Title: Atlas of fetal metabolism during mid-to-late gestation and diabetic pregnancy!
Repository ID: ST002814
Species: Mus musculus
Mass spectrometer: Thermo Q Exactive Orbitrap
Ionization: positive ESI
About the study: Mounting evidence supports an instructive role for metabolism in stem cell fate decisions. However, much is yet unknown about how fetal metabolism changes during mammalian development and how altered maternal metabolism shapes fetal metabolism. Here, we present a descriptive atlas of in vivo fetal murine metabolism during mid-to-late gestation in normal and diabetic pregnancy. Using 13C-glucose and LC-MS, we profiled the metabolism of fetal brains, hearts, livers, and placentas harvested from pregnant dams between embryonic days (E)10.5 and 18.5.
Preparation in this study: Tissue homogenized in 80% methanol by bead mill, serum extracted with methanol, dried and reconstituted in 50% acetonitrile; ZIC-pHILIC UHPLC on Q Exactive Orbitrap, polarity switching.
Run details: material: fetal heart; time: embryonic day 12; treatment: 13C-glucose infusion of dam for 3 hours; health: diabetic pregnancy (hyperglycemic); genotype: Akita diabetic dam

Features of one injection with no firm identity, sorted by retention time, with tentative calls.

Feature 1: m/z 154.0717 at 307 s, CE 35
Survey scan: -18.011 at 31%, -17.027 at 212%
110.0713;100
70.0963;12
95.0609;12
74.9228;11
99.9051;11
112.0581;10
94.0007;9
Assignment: C5H8N5O+; most likely C5H7N5O as [M+H]+. No structure assigned.

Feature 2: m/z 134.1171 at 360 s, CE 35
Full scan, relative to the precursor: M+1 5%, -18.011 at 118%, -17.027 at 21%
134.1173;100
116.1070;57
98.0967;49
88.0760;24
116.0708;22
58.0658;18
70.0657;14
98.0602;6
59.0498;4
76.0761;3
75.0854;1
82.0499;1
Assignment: [M+H]+ of C6H15NO2, probably Diisopropanolamine, CC(O)CNCC(C)O. Class: Organooxygen compounds. Confidence 0.85.
Peak assignments: 58.0658 C3H8N+ (C3H8O2 lost); 59.0498 C3H7O+ (C3H9NO lost); 70.0657 C4H8N+ (C2H8O2 lost); 76.0761 C3H10NO+ (C3H6O lost); 88.0760 C4H10NO+ (C2H6O lost); 98.0967 C6H12N+ (2 H2O lost); 116.1070 C6H14NO+ (H2O lost); 134.1173 C6H16NO2+ (precursor)
Ranked candidates for C6H15NO2 [M+H]+: Diisopropanolamine, CC(O)CNCC(C)O 85%; something else 15%

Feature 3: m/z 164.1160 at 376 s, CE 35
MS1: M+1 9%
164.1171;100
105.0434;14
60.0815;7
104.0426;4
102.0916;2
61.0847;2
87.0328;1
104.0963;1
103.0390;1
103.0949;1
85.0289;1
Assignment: Precursor loses C3H9N to 105.0434. By mass alone: 102.0916 C5H12NO+, 60.0815 C3H10N+.

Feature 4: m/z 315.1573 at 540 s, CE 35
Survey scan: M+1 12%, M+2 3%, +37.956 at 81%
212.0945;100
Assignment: Formula candidates: C13H24N4O3P+ (85% of fragment height).

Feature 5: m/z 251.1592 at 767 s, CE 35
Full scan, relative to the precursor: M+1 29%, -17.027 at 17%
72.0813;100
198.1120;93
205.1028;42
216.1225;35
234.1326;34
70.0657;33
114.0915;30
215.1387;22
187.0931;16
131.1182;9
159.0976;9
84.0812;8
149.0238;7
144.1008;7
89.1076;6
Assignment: Precursor loses H2O + NH3 to 216.1225, 2 H2O to 215.1387. By mass alone: 131.1182 C6H15N2O+, 114.0915 C6H12NO+, 89.1076 C4H13N2+, 84.0812 C5H10N+, 72.0813 C4H10N+, 70.0657 C4H8N+. Commonly read as 70.0657 (proline immonium), though other structures fit.

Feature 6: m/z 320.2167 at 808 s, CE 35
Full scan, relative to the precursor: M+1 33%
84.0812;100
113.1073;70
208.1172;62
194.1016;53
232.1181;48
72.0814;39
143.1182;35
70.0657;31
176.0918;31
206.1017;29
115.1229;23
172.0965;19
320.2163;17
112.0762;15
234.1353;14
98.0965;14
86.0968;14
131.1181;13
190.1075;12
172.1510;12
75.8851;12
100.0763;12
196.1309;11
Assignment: Best ion formula, uncertain: C14H30N3O5+. Confidence 0.71.
Peak assignments: 70.0657 C4H8N+; 72.0814 C4H10N+; 84.0812 C5H10N+; 86.0968 C5H12N+; 98.0965 C6H12N+; 100.0763 C5H10NO+; 112.0762 C6H10NO+; 113.1073 C6H13N2+; 115.1229 C6H15N2+; 131.1181 C6H15N2O+; 143.1182 C7H15N2O+; 172.0965 C8H14NO3+; 176.0918 C7H14NO4+; 190.1075 C8H16NO4+; 194.1016 C7H16NO5+; 206.1017 C8H16NO5+; 208.1172 C8H18NO5+; 232.1181 C10H18NO5+ (C4H12N2 lost); 234.1353 C13H18N2O2+•; 320.2163 C14H30N3O5+ (precursor)

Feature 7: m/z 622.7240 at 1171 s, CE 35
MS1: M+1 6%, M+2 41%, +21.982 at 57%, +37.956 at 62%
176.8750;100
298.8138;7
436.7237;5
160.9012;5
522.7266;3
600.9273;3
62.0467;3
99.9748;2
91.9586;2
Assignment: Reads as inorganic or metal-containing ion. Confidence 0.80.

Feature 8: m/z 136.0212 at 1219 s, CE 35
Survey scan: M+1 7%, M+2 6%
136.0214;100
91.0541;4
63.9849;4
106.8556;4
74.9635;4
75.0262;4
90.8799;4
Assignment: Reads as inorganic or metal-containing ion. Confidence 0.65.
